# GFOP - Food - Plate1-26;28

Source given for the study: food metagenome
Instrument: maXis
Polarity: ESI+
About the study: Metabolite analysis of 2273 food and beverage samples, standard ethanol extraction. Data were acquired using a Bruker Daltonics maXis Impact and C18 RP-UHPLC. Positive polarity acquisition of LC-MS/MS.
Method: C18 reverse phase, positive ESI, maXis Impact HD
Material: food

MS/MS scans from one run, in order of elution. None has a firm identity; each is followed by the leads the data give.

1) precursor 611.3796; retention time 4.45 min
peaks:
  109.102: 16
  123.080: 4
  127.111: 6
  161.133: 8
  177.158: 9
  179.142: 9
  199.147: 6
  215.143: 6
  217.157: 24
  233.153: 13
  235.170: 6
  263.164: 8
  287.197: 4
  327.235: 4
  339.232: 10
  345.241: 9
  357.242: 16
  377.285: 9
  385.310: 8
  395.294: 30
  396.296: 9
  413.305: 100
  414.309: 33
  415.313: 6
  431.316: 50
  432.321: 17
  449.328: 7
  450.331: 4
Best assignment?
Ion formula probably C33H55O10+. Likely class: Steroids and steroid derivatives.
Peak formulas, by exact mass: 123.080 = C8H11O+ | 127.111 = C8H15O+ | 161.133 = C12H17+ | 179.142 = C12H19O+ | 199.147 = C15H19+ | 215.143 = C15H19O+ | 217.157 = C15H21O+ | 233.153 = C15H21O2+ | 235.170 = C15H23O2+ | 263.164 = C16H23O3+ | 345.241 = C22H33O3+ | 357.242 = C23H33O3+ | 385.310 = C26H41O2+ | 413.305 = C27H41O3+ | 431.316 = C27H43O4+

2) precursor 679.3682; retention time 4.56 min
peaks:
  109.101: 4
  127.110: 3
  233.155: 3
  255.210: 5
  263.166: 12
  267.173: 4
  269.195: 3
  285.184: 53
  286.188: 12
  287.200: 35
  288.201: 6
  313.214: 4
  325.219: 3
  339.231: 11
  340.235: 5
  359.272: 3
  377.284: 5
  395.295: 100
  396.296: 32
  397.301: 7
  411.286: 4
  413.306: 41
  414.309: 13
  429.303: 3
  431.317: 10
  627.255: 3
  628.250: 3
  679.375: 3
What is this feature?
Ion formula probably C36H55O12+.
Peak formulas, by exact mass: 255.210 = C19H27+ | 285.184 = C19H25O2+ | 287.200 = C19H27O2+ | 339.231 = C23H31O2+ | 377.284 = C27H37O+ | 395.295 = C27H39O2+ | 411.286 = C27H39O3+ | 413.306 = C27H41O3+ | 431.317 = C27H43O4+

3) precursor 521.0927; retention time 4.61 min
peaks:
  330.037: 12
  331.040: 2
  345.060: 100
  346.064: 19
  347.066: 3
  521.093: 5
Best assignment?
Tentatively COc1c(-c2ccc(OC3OC(C(=O)O)C(O)C(O)C3O)c(O)c2)oc2cc3c(c(O)c2c1=O)OCO3 or a related isomer (C23H20O14, [M+H]+). Likely class: Flavonoids.
Peak formulas, by exact mass: 330.037 = C16H10O8+• | 345.060 = C17H13O8+ | 521.093 = C23H21O14+ precursor
Candidates for C23H20O14 [M+H]+, with the chance of each: 0.24 COc1c(-c2ccc(OC3OC(C(=O)O)C(O)C(O)C3O)c(O)c2)oc2cc3c(c(O)c2c1=O)OCO3 | 0.76 something else

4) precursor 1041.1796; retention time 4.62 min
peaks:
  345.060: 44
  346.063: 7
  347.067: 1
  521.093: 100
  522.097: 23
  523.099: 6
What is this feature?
Ion formula C46H41O28+; adduct and structure open. Much of the strong signal is not assigned to this ion.

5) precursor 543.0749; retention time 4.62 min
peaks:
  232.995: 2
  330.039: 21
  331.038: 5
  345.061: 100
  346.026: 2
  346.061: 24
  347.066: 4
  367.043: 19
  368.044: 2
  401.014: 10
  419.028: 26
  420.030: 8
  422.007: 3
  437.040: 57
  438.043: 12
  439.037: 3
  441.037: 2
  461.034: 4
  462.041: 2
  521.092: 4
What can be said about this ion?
Tentatively COc1c(-c2ccc(OC3OC(C(=O)O)C(O)C(O)C3O)c(O)c2)oc2cc3c(c(O)c2c1=O)OCO3 or a related isomer (C23H20O14, [M+Na]+).

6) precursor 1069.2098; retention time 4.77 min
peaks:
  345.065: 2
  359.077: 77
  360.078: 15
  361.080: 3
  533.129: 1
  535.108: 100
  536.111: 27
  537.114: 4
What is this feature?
Ion formula C48H45O28+; adduct and structure open. Much of the strong signal is not assigned to this ion.

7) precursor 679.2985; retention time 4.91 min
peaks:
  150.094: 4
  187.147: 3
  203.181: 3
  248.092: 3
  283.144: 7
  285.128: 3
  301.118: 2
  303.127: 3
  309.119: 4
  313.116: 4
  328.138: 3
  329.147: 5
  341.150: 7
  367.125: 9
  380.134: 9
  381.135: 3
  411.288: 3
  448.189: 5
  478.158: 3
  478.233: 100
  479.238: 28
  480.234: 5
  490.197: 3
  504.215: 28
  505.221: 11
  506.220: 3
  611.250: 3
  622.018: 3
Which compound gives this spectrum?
Ion formula probably C35H43N4O10+. The call may need more than this one scan.
Peak formulas, by exact mass: 283.144 = C17H19N2O2+ | 341.150 = C19H21N2O4+ | 367.125 = C15H19N4O7+ | 380.134 = C18H22NO8+
Candidates for C35H42N4O10 [M+H]+, with the chance of each: 0.30 Hv-NCC-1, COC(=O)C1C(=O)c2c([nH]c(Cc3[nH]c(C=O)c(C)c3CCO)c2C)C1c1[nH]c(CC2NC(=O)C(C(O)CO)=C2C)c(C)c1CCC(=O)O | 0.70 something else

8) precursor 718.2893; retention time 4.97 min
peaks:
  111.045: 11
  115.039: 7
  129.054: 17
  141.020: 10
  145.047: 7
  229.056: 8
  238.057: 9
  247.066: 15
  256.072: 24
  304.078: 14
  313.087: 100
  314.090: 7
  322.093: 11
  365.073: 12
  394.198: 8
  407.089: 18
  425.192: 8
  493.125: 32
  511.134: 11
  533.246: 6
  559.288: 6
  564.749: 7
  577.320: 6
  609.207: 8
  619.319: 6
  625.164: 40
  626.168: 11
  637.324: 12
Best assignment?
Small ions: 115.039 C5H7O3+, 111.045 C6H7O2+.

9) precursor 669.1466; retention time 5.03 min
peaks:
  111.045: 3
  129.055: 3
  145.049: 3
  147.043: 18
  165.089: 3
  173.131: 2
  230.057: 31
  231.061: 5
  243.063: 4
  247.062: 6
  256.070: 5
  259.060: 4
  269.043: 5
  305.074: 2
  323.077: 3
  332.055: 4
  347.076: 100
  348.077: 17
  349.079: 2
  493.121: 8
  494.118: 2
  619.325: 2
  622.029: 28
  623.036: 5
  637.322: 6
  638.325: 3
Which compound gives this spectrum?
Ion formula probably C32H29O16+.
Peak formulas, by exact mass: 147.043 = C9H7O2+ | 230.057 = C13H10O4+• | 243.063 = C14H11O4+ | 259.060 = C14H11O5+ | 269.043 = C15H9O5+ | 347.076 = C17H15O8+

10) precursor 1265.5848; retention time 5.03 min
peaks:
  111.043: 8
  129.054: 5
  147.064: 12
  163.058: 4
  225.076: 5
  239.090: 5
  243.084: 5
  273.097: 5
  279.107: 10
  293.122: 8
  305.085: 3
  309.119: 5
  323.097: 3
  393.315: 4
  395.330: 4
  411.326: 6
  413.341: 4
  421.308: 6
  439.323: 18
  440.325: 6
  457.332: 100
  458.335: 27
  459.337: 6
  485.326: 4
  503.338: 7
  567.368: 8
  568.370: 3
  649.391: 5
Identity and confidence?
Tentatively CC1OC(OC(=O)C23CCC(C)(C)CC2C2=CCC4C5(C)CC(O)C(OC6OC(C(=O)O)C(O)C(OC7OCC(O)C(O)C7O)C6O)C(C)(C(=O)O)C5CCC4(C)C2(C)CC3)C(OC2OC(C)C(OC3OC(CO)C(O)C(O)C3O)C(O)C2O)C(O)C1O or a related isomer (C59H92O29, [M+H]+).
Peak formulas, by exact mass: 111.043 = C6H7O2+ | 129.054 = C6H9O3+ | 147.064 = C6H11O4+ | 225.076 = C11H13O5+ | 239.090 = C12H15O5+ | 243.084 = C11H15O6+ | 273.097 = C12H17O7+ | 279.107 = C11H19O8+ | 293.122 = C12H21O8+ | 393.315 = C28H41O+ | 411.326 = C28H43O2+ | 413.341 = C28H45O2+ | 421.308 = C29H41O2+ | 439.323 = C22H47O8+ | 457.332 = C29H45O4+ | 485.326 = C30H45O5+ | 503.338 = C30H47O6+

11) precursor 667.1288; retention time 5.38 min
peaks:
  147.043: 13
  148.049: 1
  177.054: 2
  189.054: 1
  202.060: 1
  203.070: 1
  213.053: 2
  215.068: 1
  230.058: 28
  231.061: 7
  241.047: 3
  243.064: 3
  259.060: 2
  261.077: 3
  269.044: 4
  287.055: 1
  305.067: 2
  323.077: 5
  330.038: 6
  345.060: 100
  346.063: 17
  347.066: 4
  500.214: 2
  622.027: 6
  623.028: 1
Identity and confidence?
Ion formula probably C32H27O16+.
Peak formulas, by exact mass: 147.043 = C9H7O2+ | 230.058 = C13H10O4+• | 323.077 = C15H15O8+ | 345.060 = C17H13O8+

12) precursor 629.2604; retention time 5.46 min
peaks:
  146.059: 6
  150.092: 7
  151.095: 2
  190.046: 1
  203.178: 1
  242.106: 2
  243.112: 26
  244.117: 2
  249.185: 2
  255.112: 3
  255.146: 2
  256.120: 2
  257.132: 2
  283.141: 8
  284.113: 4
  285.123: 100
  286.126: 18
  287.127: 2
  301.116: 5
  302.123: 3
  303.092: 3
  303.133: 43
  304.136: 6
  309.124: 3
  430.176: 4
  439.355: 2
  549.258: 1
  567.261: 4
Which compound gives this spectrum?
Likely formula C34H36N4O8 ([M+H]+, ion C34H37N4O8+).
Peak formulas, by exact mass: 146.059 = C9H8NO+ | 150.092 = C9H12NO+ | 243.112 = C14H15N2O2+ | 284.113 = C13H18NO6+ | 285.123 = C16H17N2O3+ | 301.116 = C16H17N2O4+ | 303.133 = C16H19N2O4+ | 567.261 = C33H35N4O5+ (loss of CH2O3)

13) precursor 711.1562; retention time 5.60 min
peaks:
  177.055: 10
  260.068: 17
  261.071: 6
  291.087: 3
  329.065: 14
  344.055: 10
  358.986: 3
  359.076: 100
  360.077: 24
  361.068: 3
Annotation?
Ion formula probably C34H31O17+.
Peak formulas, by exact mass: 177.055 = C10H9O3+ | 260.068 = C14H12O5+• | 329.065 = C17H13O7+ | 359.076 = C18H15O8+

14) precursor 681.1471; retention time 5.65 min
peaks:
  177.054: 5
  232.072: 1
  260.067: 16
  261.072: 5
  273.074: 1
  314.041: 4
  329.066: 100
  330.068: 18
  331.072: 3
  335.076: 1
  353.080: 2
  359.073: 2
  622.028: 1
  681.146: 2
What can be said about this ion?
Ion formula probably C33H29O16+.
Peak formulas, by exact mass: 177.054 = C10H9O3+ | 260.067 = C14H12O5+• | 329.066 = C17H13O7+ | 681.146 = C33H29O16+ precursor

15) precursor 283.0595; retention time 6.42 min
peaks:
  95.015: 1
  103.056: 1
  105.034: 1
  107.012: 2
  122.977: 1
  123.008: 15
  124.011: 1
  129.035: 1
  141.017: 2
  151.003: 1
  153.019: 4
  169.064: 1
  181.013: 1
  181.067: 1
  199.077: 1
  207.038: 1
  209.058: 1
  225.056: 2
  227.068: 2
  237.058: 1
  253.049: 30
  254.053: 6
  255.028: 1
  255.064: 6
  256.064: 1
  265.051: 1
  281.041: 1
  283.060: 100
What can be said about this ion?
Tentatively Cochliophilin A, O=c1cc(-c2ccccc2)oc2cc3c(c(O)c12)OCO3 or a related isomer (C16H10O5, [M+H]+). Likely class: Flavonoids.
Peak formulas, by exact mass: 141.017 = C6H5O4+ | 153.019 = C7H5O4+ | 209.058 = C14H9O2+ (loss of C2H2O3) | 225.056 = C14H9O3+ (loss of C2H2O2) | 253.049 = C15H9O4+ (loss of CH2O) | 255.064 = C15H11O4+ (loss of CO) | 283.060 = C16H11O5+ precursor
Candidates for C16H10O5 [M+H]+, with the chance of each: 0.23 Cochliophilin A, O=c1cc(-c2ccccc2)oc2cc3c(c(O)c12)OCO3 | 0.77 something else

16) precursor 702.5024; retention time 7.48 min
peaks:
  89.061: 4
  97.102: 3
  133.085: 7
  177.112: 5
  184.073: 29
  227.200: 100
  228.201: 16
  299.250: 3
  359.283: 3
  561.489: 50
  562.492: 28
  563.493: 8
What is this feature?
Ion formula probably C38H73NO8P+. This scan alone may not settle the call.
Peak formulas, by exact mass: 184.073 = C5H15NO4P+ | 227.200 = C14H27O2+ | 561.489 = C36H65O4+ | 562.492 = C32H69NO4P+

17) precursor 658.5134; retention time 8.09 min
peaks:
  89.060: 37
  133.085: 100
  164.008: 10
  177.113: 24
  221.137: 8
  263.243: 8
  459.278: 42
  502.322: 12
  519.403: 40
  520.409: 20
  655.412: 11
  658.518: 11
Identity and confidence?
Likely formula C33H68O11 ([M+NH4]+, ion C33H72NO11+).
Peak formulas, by exact mass: 89.060 = C4H9O2+ | 133.085 = C6H13O3+ | 177.113 = C8H17O4+ | 221.137 = C10H21O5+ | 459.278 = C20H43O11+ | 502.322 = C22H48NO11+
Candidates for C33H68O11 [M+NH4]+, with the chance of each: 0.13 CCCCCCCCCCCC(C)OCCOCCOCCOCCOCCOCCOCCOCCOCCOCCO | 0.11 C13-Alcohol-10-ethoxylate, CCCCCCCCCCCCCOCCOCCOCCOCCOCCOCCOCCOCCOCCOCCO | 0.76 something else

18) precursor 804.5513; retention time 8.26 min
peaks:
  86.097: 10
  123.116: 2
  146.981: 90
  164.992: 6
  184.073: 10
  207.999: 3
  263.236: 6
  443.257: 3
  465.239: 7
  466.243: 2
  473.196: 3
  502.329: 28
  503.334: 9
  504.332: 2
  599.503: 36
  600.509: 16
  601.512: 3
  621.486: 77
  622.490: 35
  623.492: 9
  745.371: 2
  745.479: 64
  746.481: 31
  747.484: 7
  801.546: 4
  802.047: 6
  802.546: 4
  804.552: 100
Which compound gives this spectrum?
Tentatively the lipid PC 36:4 (C44H80NO8P, [M+Na]+).
Peak formulas, by exact mass: 86.097 = C5H12N+ | 146.981 = C2H5NaO4P+ | 164.992 = C2H7NaO5P+ | 263.236 = C18H31O+ | 745.479 = C41H71NaO8P+ (loss of C3H9N)

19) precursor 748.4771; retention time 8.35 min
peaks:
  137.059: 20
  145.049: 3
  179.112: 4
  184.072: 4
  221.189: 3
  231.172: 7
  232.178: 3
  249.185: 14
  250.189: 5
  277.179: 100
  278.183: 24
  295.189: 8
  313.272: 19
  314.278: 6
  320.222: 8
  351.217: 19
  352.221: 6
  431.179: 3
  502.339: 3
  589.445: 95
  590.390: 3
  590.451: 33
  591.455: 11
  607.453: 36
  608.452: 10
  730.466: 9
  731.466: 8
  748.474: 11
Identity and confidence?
Ion formula probably C38H71NO11P+.
Peak formulas, by exact mass: 137.059 = C8H9O2+ | 231.172 = C16H23O+ | 249.185 = C16H25O2+ | 277.179 = C17H25O3+ | 295.189 = C17H27O4+ | 313.272 = C19H37O3+ | 320.222 = C19H30NO3+ | 351.217 = C20H31O5+ | 589.445 = C36H61O6+ | 607.453 = C36H63O7+ | 608.452 = C35H62NO7+ | 730.466 = C38H69NO10P+ (loss of H2O) | 748.474 = C38H71NO11P+ precursor
